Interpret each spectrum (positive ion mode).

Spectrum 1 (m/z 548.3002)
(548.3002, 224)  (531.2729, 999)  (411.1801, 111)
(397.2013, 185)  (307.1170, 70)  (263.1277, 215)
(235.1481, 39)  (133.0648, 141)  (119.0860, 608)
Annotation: Likely formula C33H38O6 ([M+NH4]+, ion C33H42NO6+). It comes off at 130 s.
Annotated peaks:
- m/z 119.0860 C9H11+
- m/z 133.0648 C9H9O+
- m/z 263.1277 C15H19O4+
- m/z 307.1170 C16H19O6+
- m/z 397.2013 C24H29O5+
- m/z 411.1801 C24H27O6+
- m/z 531.2729 C33H39O6+ loss of NH3
- m/z 548.3002 C33H42NO6+ precursor

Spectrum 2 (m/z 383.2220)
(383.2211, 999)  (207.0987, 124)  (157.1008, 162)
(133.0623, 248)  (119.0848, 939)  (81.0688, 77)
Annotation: Tentative composition C25H27N4+. It comes off at 139 s.
Annotated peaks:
- m/z 119.0848 C9H11+
- m/z 157.1008 C12H13+
- m/z 383.2211 C25H27N4+ precursor

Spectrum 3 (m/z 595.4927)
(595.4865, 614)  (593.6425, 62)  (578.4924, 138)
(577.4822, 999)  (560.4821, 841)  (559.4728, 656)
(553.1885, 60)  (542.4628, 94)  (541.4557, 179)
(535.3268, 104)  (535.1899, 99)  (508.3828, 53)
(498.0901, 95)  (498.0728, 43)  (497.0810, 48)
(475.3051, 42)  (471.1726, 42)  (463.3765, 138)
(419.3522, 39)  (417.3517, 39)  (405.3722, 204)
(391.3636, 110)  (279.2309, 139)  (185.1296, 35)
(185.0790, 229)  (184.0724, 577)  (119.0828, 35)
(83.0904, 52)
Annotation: Precursor loses H2O to 577.4822, 2 H2O to 559.4728. Formula: undetermined. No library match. It comes off at 128 s.

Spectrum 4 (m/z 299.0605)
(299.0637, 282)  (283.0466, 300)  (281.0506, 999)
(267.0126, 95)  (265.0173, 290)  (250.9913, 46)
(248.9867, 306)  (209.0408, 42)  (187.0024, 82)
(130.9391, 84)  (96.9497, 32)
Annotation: Reads as siloxane background ion. It comes off at 129 s.

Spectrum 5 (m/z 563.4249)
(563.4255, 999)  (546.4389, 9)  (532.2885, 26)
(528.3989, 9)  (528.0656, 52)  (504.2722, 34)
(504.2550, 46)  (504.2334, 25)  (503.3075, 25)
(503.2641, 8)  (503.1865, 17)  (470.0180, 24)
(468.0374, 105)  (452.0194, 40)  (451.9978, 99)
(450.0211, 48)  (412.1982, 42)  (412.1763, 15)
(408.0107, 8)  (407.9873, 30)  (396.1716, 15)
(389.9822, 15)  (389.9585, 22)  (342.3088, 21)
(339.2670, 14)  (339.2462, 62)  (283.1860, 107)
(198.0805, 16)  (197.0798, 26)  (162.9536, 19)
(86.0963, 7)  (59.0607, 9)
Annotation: By mass alone: 86.0963 C5H12N+, 59.0607 C2H7N2+. Formula: undetermined. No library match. It comes off at 134 s.

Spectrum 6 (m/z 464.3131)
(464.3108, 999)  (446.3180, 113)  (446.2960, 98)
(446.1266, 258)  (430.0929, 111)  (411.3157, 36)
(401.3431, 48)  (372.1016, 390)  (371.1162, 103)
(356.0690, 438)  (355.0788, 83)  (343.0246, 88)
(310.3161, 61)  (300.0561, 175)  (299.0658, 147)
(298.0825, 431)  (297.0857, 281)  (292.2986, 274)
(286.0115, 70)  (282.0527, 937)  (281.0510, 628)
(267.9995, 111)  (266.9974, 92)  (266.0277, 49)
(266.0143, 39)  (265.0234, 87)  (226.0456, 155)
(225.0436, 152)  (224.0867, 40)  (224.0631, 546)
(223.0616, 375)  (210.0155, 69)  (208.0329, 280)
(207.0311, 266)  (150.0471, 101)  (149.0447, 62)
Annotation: Tentative composition C23H47NO6P+. A better scan would help confirm this. Some main peaks are unassigned, so the spectrum may be mixed. It comes off at 131 s.

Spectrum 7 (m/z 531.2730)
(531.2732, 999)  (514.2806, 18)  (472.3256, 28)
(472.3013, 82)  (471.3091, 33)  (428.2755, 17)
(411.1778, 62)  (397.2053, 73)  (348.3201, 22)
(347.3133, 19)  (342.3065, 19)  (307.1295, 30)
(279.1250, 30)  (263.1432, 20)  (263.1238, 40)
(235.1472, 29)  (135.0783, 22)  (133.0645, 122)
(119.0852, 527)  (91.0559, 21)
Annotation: Tentative composition C33H39O6+. Another ion of the same compound would help confirm this. It comes off at 137 s.
Annotated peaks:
- m/z 119.0852 C9H11+
- m/z 133.0645 C9H9O+
- m/z 235.1472 C18H19+
- m/z 279.1250 C15H19O5+
- m/z 411.1778 C24H27O6+
- m/z 531.2732 C33H39O6+ precursor

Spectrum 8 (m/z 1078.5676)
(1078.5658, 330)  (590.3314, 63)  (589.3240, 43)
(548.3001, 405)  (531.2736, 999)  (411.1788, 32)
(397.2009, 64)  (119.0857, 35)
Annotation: Tentative composition C66H80NO12+. Another ion of the same compound would help confirm this. Some main peaks are unassigned, so the spectrum may be mixed. It comes off at 131 s.

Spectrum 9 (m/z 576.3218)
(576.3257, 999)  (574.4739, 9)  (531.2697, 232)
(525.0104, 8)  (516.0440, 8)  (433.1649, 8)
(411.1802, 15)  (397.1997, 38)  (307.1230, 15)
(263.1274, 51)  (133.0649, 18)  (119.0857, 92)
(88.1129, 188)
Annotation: By mass alone: 119.0857 C9H11+, 88.1129 C5H14N+. Formula: undetermined. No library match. It comes off at 128 s.

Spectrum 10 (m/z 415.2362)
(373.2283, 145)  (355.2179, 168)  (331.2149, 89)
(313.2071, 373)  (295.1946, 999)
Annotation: Precursor loses C2H2O to 373.2283, C2H4O2 to 355.2179. Candidate ion formulas, none certain: C19H35N4O4S+ (score 0.14, explains 96%). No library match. It comes off at 134 s.

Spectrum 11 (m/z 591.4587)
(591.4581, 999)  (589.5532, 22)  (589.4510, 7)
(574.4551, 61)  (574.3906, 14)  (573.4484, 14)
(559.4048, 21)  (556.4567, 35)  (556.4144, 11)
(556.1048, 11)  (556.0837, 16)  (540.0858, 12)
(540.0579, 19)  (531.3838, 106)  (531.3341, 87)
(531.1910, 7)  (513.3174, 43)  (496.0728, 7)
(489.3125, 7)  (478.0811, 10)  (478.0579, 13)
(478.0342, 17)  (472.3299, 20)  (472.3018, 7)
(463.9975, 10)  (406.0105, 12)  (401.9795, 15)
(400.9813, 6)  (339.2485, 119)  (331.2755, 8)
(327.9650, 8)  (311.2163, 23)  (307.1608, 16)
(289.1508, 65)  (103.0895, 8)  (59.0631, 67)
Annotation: Ion formula C34H64NaO6+; adduct and structure open. Another ion of the same compound would help confirm this. It comes off at 135 s.

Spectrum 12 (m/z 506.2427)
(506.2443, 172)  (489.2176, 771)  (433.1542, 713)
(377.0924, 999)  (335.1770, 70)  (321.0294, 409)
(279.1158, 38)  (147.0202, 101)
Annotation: Likely formula C23H38O7P2 ([M+NH4]+, ion C23H42NO7P2+). It comes off at 132 s.
Candidates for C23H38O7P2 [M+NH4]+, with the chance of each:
- CC(C)(C)c1cc(C(C)(C)C)c(OP2OCC3(CO2)COP(=O)(O)OC3)c(C(C)(C)C)c1 (in silico), p=0.18
- other, p=0.82
Annotated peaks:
- m/z 147.0202 C5H8O3P+
- m/z 321.0294 C11H15O7P2+
- m/z 377.0924 C15H23O7P2+
- m/z 433.1542 C19H31O7P2+ loss of C4H11N
- m/z 489.2176 C23H39O7P2+ loss of NH3
- m/z 506.2443 C23H42NO7P2+ precursor

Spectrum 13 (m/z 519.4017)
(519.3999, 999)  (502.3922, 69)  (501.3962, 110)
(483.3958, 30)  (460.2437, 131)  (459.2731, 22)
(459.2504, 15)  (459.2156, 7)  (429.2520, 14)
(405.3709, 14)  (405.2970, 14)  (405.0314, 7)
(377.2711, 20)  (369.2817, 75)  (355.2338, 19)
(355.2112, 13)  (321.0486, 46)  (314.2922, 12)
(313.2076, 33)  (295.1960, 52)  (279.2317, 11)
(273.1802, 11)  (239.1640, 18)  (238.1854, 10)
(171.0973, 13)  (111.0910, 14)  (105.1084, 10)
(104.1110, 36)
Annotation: Tentative composition C30H56NaO5+. Another ion of the same compound would help confirm this. It comes off at 132 s.

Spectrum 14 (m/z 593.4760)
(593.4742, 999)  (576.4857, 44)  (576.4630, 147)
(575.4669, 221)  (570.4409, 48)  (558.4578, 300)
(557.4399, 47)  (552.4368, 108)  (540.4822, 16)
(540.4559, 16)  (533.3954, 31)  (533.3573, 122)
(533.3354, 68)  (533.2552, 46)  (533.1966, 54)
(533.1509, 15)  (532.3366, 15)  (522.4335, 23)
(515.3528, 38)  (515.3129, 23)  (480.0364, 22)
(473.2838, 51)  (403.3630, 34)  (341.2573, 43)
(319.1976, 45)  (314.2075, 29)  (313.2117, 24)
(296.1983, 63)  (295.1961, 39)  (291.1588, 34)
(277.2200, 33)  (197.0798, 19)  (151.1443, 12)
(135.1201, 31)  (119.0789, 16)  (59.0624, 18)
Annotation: Tentative composition C36H65O6+. It comes off at 135 s.

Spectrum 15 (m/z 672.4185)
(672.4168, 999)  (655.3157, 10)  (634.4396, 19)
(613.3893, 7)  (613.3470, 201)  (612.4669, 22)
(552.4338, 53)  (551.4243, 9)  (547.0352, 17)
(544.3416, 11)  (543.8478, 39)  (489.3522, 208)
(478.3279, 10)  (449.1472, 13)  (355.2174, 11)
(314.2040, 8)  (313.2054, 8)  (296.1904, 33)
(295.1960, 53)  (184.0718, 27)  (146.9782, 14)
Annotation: Tentative composition C33H64NNaO9P+. A better scan would help confirm this. It comes off at 138 s.
Annotated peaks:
- m/z 551.4243 C31H61NaO4P+
- m/z 613.3470 C30H55NaO9P+ loss of C3H9N
- m/z 672.4168 C33H64NNaO9P+ precursor

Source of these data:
Run type: pooled QC
Project: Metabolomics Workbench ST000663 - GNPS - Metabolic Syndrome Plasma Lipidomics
